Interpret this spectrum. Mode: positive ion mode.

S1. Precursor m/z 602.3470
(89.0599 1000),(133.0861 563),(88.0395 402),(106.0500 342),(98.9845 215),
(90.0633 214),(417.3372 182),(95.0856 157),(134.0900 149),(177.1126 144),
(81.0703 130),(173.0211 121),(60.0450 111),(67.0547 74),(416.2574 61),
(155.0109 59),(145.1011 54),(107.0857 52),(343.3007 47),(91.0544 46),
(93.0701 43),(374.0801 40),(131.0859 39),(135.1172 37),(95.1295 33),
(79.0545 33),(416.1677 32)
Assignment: A weak lead: LPS 24:4, C30H52NO9P, [M+H]+. A better scan would help confirm this. tR 416 s.
Annotated peaks: 60.0450 = C2H6NO+; 67.0547 = C5H7+; 81.0703 = C6H9+; 88.0395 = C3H6NO2+; 89.0599 = C4H9O2+; 91.0544 = C7H7+; 93.0701 = C7H9+; 95.0856 = C7H11+; 98.9845 = H4O4P+; 106.0500 = C3H8NO3+; 107.0857 = C8H11+; 133.0861 = C6H13O3+; 145.1011 = C11H13+; 155.0109 = C3H8O5P+; 173.0211 = C3H10O6P+; 177.1126 = C8H17O4+; 343.3007 = C24H39O+; 416.2574 = C21H39NO5P+; 417.3372 = C27H45O3+

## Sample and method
Organism or sample type: Mus musculus
Instrument: Q Exactive
Preparation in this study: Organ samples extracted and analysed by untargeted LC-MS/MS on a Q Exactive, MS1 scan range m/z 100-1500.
Sex: female
Project: ABX 3D Mouse Plates 22-28
